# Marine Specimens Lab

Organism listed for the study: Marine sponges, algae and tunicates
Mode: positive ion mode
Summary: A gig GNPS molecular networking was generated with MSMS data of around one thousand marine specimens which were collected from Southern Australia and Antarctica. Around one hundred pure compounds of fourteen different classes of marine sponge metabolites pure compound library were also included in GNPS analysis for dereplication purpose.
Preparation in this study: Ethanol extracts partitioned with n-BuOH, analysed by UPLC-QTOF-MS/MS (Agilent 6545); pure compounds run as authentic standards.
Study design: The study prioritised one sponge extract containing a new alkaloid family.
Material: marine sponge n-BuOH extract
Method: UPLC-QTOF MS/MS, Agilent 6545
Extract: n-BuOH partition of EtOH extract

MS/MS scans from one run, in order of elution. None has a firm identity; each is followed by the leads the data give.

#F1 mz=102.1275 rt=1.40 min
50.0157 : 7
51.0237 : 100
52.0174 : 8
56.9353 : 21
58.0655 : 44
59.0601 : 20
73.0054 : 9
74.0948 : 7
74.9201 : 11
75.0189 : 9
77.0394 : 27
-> Ion formula C6H16N+; adduct and structure open. A better scan would help confirm this.

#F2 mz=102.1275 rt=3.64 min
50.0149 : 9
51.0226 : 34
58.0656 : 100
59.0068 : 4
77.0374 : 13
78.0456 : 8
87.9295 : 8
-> Ion C6H16N+, likely [M+H]+ of C6H15N; structure open.
Ranked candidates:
  Triethylamine, CCN(CC)CC as [M+H]+ 41%
  trimethyl(propyl)azanium, CCC[N+](C)(C)C as [M]+ 6%
  N,N-dimethylbutylamine, CCCCN(C)C as [M+H]+ 5%
  hexylamine, CCCCCCN as [M+H]+ 3%
  something else 45%
Fragment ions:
  58.0656 C3H8N+

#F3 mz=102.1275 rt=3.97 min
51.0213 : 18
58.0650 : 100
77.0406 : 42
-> Ion C6H16N+, likely [M+H]+ of C6H15N; structure open.
Ranked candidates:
  Triethylamine, CCN(CC)CC as [M+H]+ 40%
  trimethyl(propyl)azanium, CCC[N+](C)(C)C as [M]+ 22%
  N,N-dimethylbutylamine, CCCCN(C)C as [M+H]+ 5%
  diethyl(dimethyl)azanium, CC[N+](C)(C)CC as [M]+ 4%
  something else 29%
Fragment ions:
  58.0650 C3H8N+

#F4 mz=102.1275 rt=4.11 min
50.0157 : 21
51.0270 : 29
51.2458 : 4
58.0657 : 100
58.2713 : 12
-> Ion C6H16N+, likely [M+H]+ of C6H15N; structure open. Class: Organonitrogen compounds.
Ranked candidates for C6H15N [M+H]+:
  Triethylamine, CCN(CC)CC 30%
  Dipropylamine, CCCNCCC 11%
  1,3-Dimethylbutylamine, CC(C)CC(C)N 10%
  N,N-dimethylbutylamine, CCCCN(C)C 7%
  something else 42%
Fragment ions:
  58.0657 C3H8N+

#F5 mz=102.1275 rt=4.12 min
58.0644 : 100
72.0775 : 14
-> Likely Triethylamine, CCN(CC)CC (C6H15N, [M+H]+). Class: Organonitrogen compounds.
Ranked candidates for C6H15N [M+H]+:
  Triethylamine, CCN(CC)CC 80%
  something else 20%
Fragment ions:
  58.0644 C3H8N+

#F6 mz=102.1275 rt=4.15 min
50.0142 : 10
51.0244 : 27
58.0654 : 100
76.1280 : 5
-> Likely Triethylamine, CCN(CC)CC (C6H15N, [M+H]+). Class: Organonitrogen compounds.
Ranked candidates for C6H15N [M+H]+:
  Triethylamine, CCN(CC)CC 76%
  something else 24%
Fragment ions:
  58.0654 C3H8N+

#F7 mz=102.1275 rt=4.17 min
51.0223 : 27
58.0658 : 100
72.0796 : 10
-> Ion C6H16N+, likely [M+H]+ of C6H15N; structure open. Class: Organonitrogen compounds.
Ranked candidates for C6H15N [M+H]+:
  Triethylamine, CCN(CC)CC 30%
  1,3-Dimethylbutylamine, CC(C)CC(C)N 10%
  N,N-dimethylbutylamine, CCCCN(C)C 7%
  hexylamine, CCCCCCN 7%
  something else 46%
Fragment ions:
  72.0796 C4H10N+
  58.0658 C3H8N+

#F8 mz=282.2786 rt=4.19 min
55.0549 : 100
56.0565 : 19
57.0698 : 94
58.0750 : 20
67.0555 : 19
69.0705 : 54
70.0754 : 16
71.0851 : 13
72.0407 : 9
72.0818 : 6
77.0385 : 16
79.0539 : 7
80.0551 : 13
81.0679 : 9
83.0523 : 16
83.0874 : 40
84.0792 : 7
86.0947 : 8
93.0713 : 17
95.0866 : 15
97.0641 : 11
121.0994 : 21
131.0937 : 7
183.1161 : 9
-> Ion formula C18H36NO+; adduct and structure open. A better scan would help confirm this.
Fragment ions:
  97.0641 C6H9O+
  95.0866 C7H11+
  84.0792 C5H10N+
  79.0539 C6H7+
  77.0385 C6H5+
  72.0818 C4H10N+
  71.0851 C5H11+
  69.0705 C5H9+
  67.0555 C5H7+
  57.0698 C4H9+
  55.0549 C4H7+

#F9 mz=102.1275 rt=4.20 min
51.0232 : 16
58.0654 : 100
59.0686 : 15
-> Likely Triethylamine, CCN(CC)CC (C6H15N, [M+H]+). Class: Organonitrogen compounds.
Ranked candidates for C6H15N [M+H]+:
  Triethylamine, CCN(CC)CC 76%
  something else 24%
Fragment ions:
  58.0654 C3H8N+

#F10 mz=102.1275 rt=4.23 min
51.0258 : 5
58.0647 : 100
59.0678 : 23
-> Likely Triethylamine, CCN(CC)CC (C6H15N, [M+H]+). Class: Organonitrogen compounds.
Ranked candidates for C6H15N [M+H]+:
  Triethylamine, CCN(CC)CC 75%
  something else 25%
Fragment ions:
  58.0647 C3H8N+

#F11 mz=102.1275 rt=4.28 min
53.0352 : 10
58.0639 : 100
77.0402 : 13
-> Ion C6H16N+, likely [M+H]+ of C6H15N; structure open. Class: Organonitrogen compounds.
Ranked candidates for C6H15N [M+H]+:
  Triethylamine, CCN(CC)CC 30%
  1,3-Dimethylbutylamine, CC(C)CC(C)N 11%
  4-methylpentan-1-amine, CC(C)CCCN 9%
  Dipropylamine, CCCNCCC 8%
  N,N-dimethylbutylamine, CCCCN(C)C 7%
  something else 35%
Fragment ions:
  58.0639 C3H8N+

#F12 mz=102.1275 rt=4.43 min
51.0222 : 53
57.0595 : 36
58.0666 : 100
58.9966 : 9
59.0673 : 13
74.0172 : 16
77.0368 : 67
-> Ion formula C6H16N+; adduct and structure open. A better scan would help confirm this. Some main peaks are unassigned, so the spectrum may be mixed.

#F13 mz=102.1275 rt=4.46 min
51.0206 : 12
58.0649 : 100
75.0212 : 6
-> Ion C6H16N+, likely [M+H]+ of C6H15N; structure open.
Ranked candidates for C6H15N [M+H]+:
  Triethylamine, CCN(CC)CC 25%
  1,3-Dimethylbutylamine, CC(C)CC(C)N 11%
  4-methylpentan-1-amine, CC(C)CCCN 9%
  N,N-dimethylbutylamine, CCCCN(C)C 7%
  hexylamine, CCCCCCN 6%
  something else 42%
Fragment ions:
  58.0649 C3H8N+

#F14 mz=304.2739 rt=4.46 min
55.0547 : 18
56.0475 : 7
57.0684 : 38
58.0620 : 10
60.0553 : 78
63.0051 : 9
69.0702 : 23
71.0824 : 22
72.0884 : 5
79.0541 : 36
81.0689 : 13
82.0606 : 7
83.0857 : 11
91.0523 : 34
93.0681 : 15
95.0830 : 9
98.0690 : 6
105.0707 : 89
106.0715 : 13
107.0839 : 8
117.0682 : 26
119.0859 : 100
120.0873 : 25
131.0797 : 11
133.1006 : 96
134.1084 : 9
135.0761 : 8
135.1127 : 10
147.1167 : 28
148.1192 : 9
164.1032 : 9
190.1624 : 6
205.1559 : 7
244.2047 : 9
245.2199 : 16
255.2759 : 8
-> Ion C19H34N3+, likely [M+H]+ of C19H33N3; structure open.
Fragment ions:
  244.2047 C17H26N+
  147.1167 C11H15+
  133.1006 C10H13+
  119.0859 C9H11+
  117.0682 C9H9+
  107.0839 C8H11+
  105.0707 C8H9+
  83.0857 C6H11+
  81.0689 C6H9+
  79.0541 C6H7+
  69.0702 C5H9+
  57.0684 C4H9+
  55.0547 C4H7+

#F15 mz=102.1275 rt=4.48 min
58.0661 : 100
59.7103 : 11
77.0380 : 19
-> Ion C6H16N+, likely [M+H]+ of C6H15N; structure open. Class: Organonitrogen compounds. A better scan would help confirm this.
Ranked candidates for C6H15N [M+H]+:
  Triethylamine, CCN(CC)CC 31%
  1,3-Dimethylbutylamine, CC(C)CC(C)N 8%
  hexylamine, CCCCCCN 5%
  something else 56%
Fragment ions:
  58.0661 C3H8N+

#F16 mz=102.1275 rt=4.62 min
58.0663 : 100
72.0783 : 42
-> Ion C6H16N+, likely [M+H]+ of C6H15N; structure open. Class: Organonitrogen compounds.
Ranked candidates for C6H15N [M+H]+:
  Triethylamine, CCN(CC)CC 30%
  hexylamine, CCCCCCN 14%
  2-methylpentan-3-amine, CCC(N)C(C)C 6%
  something else 50%
Fragment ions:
  58.0663 C3H8N+
